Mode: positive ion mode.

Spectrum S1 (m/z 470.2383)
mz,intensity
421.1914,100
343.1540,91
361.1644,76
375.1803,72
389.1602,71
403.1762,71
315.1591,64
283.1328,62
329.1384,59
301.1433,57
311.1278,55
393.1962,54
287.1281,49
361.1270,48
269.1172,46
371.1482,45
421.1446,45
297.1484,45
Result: C23H36NO9+; most likely C23H32O9 as [M+NH4]+. No structure assigned. Elutes at 9.0 min.

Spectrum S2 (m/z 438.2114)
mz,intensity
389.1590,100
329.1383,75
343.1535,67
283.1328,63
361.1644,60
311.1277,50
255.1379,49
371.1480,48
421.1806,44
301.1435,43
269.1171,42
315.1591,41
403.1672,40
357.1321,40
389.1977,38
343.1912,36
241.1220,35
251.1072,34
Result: C22H32NO8+; most likely C22H28O8 as [M+NH4]+. No structure assigned. Elutes at 9.0 min.

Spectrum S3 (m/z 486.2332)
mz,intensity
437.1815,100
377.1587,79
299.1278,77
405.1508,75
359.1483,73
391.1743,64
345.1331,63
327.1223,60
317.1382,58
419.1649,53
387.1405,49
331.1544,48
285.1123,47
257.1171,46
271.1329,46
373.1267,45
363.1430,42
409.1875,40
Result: The ion is C23H36NO10+. Elutes at 9.0 min.

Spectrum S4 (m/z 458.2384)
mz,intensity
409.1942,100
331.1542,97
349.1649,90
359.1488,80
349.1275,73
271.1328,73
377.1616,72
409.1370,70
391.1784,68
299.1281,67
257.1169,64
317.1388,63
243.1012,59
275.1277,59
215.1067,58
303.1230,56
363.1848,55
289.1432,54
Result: C22H36NO9+; most likely C22H32O9 as [M+NH4]+. No structure assigned. Some main peaks are unassigned, so the spectrum may be mixed. Elutes at 9.0 min.

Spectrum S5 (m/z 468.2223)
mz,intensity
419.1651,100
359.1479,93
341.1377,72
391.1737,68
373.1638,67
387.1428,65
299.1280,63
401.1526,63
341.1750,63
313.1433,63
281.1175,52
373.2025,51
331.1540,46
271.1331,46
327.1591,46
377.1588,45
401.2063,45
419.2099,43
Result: The ion is C23H34NO9+. Elutes at 9.0 min.

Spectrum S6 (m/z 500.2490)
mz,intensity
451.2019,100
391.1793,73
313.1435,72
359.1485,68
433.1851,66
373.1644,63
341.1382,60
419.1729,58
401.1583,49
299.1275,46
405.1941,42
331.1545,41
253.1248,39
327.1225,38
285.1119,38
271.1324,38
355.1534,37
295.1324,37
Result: Best ion formula, uncertain: C24H38NO10+. Some main peaks are unassigned, so the spectrum may be mixed. Elutes at 9.1 min.

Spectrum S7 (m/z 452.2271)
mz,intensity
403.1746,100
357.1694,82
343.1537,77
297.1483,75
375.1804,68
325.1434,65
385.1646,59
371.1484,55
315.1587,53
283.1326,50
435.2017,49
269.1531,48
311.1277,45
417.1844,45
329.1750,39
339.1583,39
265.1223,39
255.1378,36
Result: C23H34NO8+; most likely C23H30O8 as [M+NH4]+. No structure assigned. Elutes at 9.1 min.

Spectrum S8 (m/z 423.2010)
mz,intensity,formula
423.2018,100,C22H31O8+ precursor
313.1434,87,C19H21O4+
285.1485,73,C18H21O3+
331.1538,70,C19H23O5+
271.1327,68,C17H19O3+
253.1221,61,
345.1699,60,C20H25O5+
391.1783,59,
225.1281,57,C16H17O+
211.1121,56,C15H15O+
359.1485,52,
229.1222,52,C15H17O2+
299.1274,51,
373.1630,51,
215.1065,50,C14H15O2+
243.1382,50,C16H19O2+
239.1071,47,
157.1011,43,C12H13+
Result: C22H31O8+; most likely C22H30O8 as [M+H]+. No structure assigned. (p = 0.88). Elutes at 9.1 min.

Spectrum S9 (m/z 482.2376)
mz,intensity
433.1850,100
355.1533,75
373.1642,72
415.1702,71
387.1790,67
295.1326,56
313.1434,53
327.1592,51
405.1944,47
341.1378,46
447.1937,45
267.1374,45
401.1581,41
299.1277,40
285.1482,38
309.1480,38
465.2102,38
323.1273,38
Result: C24H36NO9+; most likely C24H32O9 as [M+NH4]+. No structure assigned. Elutes at 9.1 min.

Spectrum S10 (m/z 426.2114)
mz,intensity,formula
377.1592,100,
317.1383,72,C18H21O5+
271.1331,58,
299.1281,57,C18H19O4+
349.1644,57,C19H25O6+
331.1538,56,C19H23O5+
359.1483,49,
345.1331,48,C19H21O6+
289.1436,43,C17H21O4+
257.1174,43,
229.1222,41,C15H17O2+
285.1125,40,
409.1824,39,
243.1379,38,C16H19O2+
239.1069,36,
303.1589,34,C18H23O4+
391.1698,34,
211.1124,30,C15H15O+
Result: C21H32NO8+; most likely C21H28O8 as [M+NH4]+. No structure assigned. (p = 0.99). Elutes at 9.2 min.

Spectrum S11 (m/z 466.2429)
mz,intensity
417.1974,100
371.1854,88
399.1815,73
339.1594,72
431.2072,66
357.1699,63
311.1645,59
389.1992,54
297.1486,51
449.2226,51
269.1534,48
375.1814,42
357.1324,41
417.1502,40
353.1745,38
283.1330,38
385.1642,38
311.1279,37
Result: C24H36NO8+; most likely C24H32O8 as [M+NH4]+. No structure assigned. Elutes at 9.2 min.

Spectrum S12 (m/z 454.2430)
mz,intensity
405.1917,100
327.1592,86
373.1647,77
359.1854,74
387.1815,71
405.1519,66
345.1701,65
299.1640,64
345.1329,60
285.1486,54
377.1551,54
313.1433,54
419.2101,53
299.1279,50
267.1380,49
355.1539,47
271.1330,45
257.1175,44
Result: C23H36NO8+; most likely C23H32O8 as [M+NH4]+. No structure assigned. Elutes at 9.2 min.

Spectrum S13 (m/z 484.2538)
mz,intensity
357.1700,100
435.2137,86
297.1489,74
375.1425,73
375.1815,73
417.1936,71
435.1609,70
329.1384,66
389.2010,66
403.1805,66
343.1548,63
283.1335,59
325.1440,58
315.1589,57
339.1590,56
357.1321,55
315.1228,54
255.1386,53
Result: Best ion formula, uncertain: C24H38NO9+. This scan alone may not settle the call. Some main peaks are unassigned, so the spectrum may be mixed. Elutes at 9.2 min.

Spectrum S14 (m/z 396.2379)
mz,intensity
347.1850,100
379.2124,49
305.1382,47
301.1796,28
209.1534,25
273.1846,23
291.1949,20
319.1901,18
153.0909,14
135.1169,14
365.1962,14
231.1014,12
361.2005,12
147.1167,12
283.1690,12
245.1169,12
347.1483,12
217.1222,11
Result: C21H34NO6+; most likely C21H30O6 as [M+NH4]+. No structure assigned. Elutes at 9.3 min.

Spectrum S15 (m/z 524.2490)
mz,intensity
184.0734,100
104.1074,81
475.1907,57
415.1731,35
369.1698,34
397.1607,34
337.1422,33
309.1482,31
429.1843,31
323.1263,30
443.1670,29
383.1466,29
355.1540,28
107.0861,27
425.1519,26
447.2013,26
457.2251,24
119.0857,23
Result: Fragments with one fitting formula: 119.0857 C9H11+, 107.0861 C8H11+, 104.1074 C5H14NO+. No formula scored well. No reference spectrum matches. Elutes at 9.3 min.

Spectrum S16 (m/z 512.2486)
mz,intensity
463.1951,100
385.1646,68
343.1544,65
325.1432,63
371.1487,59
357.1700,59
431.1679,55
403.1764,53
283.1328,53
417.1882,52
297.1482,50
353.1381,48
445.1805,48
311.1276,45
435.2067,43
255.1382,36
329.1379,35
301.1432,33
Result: Best ion formula, uncertain: C25H38NO10+. This scan alone may not settle the call. Elutes at 9.4 min.

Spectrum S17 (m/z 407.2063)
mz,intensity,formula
315.1589,100,
329.1748,96,C20H25O4+
375.1807,91,C21H27O6+
407.2063,89,C22H31O7+ precursor
269.1536,87,C18H21O2+
255.1381,75,C17H19O2+
255.1015,72,
357.1699,66,C21H25O5+
297.1484,66,C19H21O3+
227.1069,63,C15H15O2+
347.1859,62,C20H27O5+
269.1172,62,
315.1225,60,
287.1312,58,
241.1228,57,C16H17O2+
283.1329,56,
283.0970,55,
237.1277,54,
Result: C22H31O7+; most likely C22H30O7 as [M+H]+. No structure assigned. (p = 0.95). Elutes at 9.4 min.

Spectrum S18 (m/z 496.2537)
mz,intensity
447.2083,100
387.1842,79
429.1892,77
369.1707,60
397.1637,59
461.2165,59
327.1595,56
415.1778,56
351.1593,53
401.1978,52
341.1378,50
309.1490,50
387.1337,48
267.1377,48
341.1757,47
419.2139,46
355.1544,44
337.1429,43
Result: C25H38NO9+; most likely C25H34O9 as [M+NH4]+. No structure assigned. Elutes at 9.4 min.

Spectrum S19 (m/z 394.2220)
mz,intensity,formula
345.1694,100,
299.1644,56,C19H23O3+
243.1379,51,C16H19O2+
359.1848,49,
377.1967,48,C21H29O6+
317.1750,45,C19H25O4+
127.0391,45,C6H7O3+
257.1536,38,C17H21O2+
285.1487,37,C18H21O3+
327.1595,36,C20H23O4+
271.1693,33,C18H23O2+
331.1905,32,C20H27O4+
239.1429,30,
317.1383,30,C18H21O5+
267.1385,29,C18H19O2+
183.1169,25,C14H15+
211.1126,24,C15H15O+
257.1175,24,
Result: C21H32NO6+; most likely C21H28O6 as [M+NH4]+. No structure assigned. (p = 0.97). Elutes at 9.4 min.

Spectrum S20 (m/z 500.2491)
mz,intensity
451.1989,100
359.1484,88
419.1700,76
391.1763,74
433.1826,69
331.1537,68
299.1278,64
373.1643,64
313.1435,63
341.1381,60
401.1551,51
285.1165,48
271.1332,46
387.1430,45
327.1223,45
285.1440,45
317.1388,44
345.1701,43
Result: C24H38NO10+; most likely C24H34O10 as [M+NH4]+. No structure assigned. Elutes at 9.5 min.

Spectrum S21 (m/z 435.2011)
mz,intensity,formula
435.2006,100,C23H31O8+ precursor
283.1334,24,C18H19O3+
343.1552,24,C20H23O5+
403.1730,23,
297.1493,22,C19H21O3+
255.1389,21,C17H19O2+
357.1704,21,C21H25O5+
237.1280,20,C17H17O+
325.1438,20,C20H21O4+
269.1528,19,
265.1228,18,
371.1474,18,
241.1230,16,C16H17O2+
375.1805,16,C21H27O6+
385.1610,15,
209.1328,15,C16H17+
171.1162,15,
227.1070,14,C15H15O2+
Result: C23H31O8+; most likely C23H30O8 as [M+H]+. No structure assigned. (p = 0.86). Elutes at 9.5 min.

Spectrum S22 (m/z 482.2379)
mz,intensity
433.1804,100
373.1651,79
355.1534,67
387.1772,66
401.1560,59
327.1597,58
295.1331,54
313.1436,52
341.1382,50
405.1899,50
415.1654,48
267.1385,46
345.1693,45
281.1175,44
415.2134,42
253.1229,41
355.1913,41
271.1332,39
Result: C24H36NO9+; most likely C24H32O9 as [M+NH4]+. No structure assigned. Elutes at 9.5 min.

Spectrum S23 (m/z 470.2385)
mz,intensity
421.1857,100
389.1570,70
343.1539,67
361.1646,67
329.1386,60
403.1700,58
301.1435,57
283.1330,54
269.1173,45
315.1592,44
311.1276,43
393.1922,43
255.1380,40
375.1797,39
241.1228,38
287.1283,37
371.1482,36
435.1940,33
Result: C23H36NO9+; most likely C23H32O9 as [M+NH4]+. No structure assigned. Elutes at 9.5 min.

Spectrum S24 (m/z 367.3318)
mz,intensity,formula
367.3316,100,C22H43N2O2+ precursor
183.1855,58,C11H23N2+
349.3211,46,
166.1589,5,C11H20N+
184.1694,4,C11H22NO+
149.1324,3,C11H17+
Result: Likely 1,13-diazacyclotetracosane-2,14-dione, O=C1CCCCCCCCCCNC(=O)CCCCCCCCCCN1 (C22H42N2O2, [M+H]+). Likely class: Lactams. (p = 0.77). Elutes at 9.5 min.
Structure candidates for C22H42N2O2 [M+H]+, most likely first: 1,13-diazacyclotetracosane-2,14-dione, O=C1CCCCCCCCCCNC(=O)CCCCCCCCCCN1, p=0.77 | none of these, p=0.23

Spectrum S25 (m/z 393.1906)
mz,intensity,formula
393.1919,100,C21H29O7+ precursor
241.1225,93,C16H17O2+
301.1433,92,C18H21O4+
315.1591,83,C19H23O4+
255.1382,72,C17H19O2+
283.1331,72,C18H19O3+
213.1276,70,C15H17O+
361.1634,64,
273.1483,58,C17H21O3+
347.1856,55,C20H27O5+
287.1641,54,C18H23O3+
333.1696,52,C19H25O5+
171.1165,48,C13H15+
227.1072,48,C15H15O2+
329.1375,46,
269.1168,46,
227.1431,44,C16H19O+
199.1116,43,C14H15O+
Result: C21H29O7+; most likely C21H28O7 as [M+H]+. No structure assigned. (p = 0.85). Elutes at 9.6 min.

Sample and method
Source given for the study: environmental samples
MS platform: Q Exactive
Preparation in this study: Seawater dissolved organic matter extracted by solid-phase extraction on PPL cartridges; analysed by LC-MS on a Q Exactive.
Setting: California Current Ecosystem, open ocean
Extract: solid-phase extraction, PPL cartridge
Material: seawater dissolved organic matter
Study: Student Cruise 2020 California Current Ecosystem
Keywords: DOM, Ocean, CCE
